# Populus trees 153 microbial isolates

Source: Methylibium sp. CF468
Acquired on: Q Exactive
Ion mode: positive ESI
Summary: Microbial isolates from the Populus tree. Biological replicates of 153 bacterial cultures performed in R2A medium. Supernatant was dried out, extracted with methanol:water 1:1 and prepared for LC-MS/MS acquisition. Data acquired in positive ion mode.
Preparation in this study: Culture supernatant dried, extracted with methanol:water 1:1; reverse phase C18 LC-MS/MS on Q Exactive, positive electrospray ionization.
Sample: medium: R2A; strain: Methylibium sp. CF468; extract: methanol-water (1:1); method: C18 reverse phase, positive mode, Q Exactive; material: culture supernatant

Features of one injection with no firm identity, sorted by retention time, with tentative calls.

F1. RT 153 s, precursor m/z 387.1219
120.081|7
129.102|10
130.050|3
136.076|6 [C8H10NO+]
166.086|100 [C9H12NO2+]
167.090|5
193.097|4 [C10H13N2O2+]
194.081|3
199.090|3
210.076|99 [C10H12NO4+]
211.079|5
211.181|4
212.092|5 [C10H14NO4+]
243.134|9 [C11H19N2O4+]
245.096|3
246.080|5 [C10H16NO4S+]
255.134|3
256.082|5 [C11H14NO6+]
297.127|6 [C14H21N2O3S+ loss of C2H2O4]
343.132|55 [C15H23N2O5S+ loss of CO2]
344.136|6
387.122|3 [C16H23N2O7S+ precursor]
-> C16H23N2O7S+; most likely C16H22N2O7S as [M+H]+. No structure assigned. Estimated probability 0.76.

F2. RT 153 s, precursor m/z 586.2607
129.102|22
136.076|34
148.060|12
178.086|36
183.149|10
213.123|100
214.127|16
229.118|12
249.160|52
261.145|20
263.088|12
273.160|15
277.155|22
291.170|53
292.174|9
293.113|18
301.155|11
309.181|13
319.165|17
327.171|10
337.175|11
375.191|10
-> Fragments with one fitting formula: 136.076 C8H10NO+. Formula candidates: C26H40N3O12+ (score 0.15, explains 96%).

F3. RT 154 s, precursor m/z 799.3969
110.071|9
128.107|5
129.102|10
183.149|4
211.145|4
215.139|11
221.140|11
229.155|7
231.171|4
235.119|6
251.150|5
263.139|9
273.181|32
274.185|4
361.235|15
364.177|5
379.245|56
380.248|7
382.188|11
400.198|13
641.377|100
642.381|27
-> Fragments with one fitting formula: 128.107 C7H14NO+, 110.071 C5H8N3+.
